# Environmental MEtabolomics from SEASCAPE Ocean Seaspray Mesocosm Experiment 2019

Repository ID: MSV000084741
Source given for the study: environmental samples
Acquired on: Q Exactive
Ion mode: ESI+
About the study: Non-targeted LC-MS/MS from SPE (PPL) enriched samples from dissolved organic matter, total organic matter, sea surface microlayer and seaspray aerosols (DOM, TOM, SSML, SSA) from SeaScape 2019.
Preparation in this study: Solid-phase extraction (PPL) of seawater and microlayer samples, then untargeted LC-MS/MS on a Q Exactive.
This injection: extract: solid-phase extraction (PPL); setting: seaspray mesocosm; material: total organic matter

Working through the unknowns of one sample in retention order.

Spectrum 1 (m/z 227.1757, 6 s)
strong (>30%): 100.1121 [C6H14N+] 209.1652 [C12H21N2O+ loss of H2O] 227.1761 [C12H23N2O2+ (precursor)]
medium (5-30%): 114.0906 [C6H12NO+]
weak (<5%): 157.0999 199.1114
Assignment: Likely formula C12H22N2O2 ([M+H]+, ion C12H23N2O2+).
Candidates for C12H22N2O2 [M+H]+, with the chance of each: 1,8-diazacyclotetradecane-2,7-dione, O=C1CCCCC(=O)NCCCCCCN1: 0.44 | something else: 0.56

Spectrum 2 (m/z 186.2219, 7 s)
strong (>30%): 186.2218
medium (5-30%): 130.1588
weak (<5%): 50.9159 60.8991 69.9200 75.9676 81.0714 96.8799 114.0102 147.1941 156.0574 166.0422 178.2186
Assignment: Ion formula C12H28N+; adduct and structure open. A better scan would help confirm this.

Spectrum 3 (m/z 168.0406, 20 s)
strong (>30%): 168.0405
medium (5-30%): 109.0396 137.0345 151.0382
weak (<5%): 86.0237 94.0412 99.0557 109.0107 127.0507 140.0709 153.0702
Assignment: Losses from the precursor: C2H2O3 to 94.0412. Small ions: 109.0396 C5H5N2O+, 86.0237 C3H4NO2+.

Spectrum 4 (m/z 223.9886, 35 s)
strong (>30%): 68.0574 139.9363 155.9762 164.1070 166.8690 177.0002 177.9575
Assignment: Likely inorganic or metal-containing ion.

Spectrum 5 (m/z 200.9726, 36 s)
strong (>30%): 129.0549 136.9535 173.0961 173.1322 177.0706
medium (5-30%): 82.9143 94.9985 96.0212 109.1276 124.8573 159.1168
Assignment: No confident match or formula.

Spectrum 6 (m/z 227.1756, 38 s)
strong (>30%): 100.1120 [C6H14N+] 209.1651 [C12H21N2O+ loss of H2O] 221.9826 227.1756 [C12H23N2O2+ (precursor)]
medium (5-30%): 193.9873 220.9807
Assignment: Tentatively 1,8-diazacyclotetradecane-2,7-dione, O=C1CCCCC(=O)NCCCCCCN1 (C12H22N2O2, [M+H]+). A better scan would help confirm this.
Candidates for C12H22N2O2 [M+H]+, with the chance of each: 1,8-diazacyclotetradecane-2,7-dione, O=C1CCCCC(=O)NCCCCCCN1: 0.59 | something else: 0.41

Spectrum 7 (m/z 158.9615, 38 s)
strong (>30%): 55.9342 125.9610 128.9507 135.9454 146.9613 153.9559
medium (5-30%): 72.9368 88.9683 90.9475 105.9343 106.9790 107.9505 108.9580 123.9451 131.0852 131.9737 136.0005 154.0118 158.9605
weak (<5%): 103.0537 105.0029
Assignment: Likely inorganic or metal-containing ion.

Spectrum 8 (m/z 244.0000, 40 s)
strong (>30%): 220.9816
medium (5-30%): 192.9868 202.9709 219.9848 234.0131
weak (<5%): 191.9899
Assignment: Likely inorganic or metal-containing ion.

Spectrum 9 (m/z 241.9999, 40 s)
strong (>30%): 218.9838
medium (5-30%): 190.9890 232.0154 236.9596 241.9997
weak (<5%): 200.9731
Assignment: Likely inorganic or metal-containing ion.

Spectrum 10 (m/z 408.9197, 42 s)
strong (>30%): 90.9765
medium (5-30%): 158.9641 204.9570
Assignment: Likely inorganic or metal-containing ion.

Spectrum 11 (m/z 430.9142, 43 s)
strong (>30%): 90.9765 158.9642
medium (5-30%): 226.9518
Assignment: Likely salt cluster ion: C6H6O12Na7+.

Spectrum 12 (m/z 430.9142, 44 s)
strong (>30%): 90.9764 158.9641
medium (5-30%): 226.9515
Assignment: Likely salt cluster ion: C6H6O12Na7+.

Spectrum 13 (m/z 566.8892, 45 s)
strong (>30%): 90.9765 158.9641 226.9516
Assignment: Likely inorganic or metal-containing ion.

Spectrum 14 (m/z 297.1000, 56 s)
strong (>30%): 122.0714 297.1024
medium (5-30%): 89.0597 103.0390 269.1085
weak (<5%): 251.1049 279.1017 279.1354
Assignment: Small ions: 122.0714 C6H8N3+, 103.0390 C4H7O3+, 89.0597 C4H9O2+.

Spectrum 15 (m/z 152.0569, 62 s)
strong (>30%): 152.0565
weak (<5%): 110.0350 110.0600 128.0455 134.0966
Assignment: Ion formula probably C5H6N5O+. A better scan would help confirm this.

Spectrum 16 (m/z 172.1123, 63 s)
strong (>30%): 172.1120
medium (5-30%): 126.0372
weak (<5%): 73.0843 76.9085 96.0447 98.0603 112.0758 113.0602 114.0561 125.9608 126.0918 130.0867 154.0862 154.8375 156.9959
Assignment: Ion formula probably C12H14N+. A better scan would help confirm this.
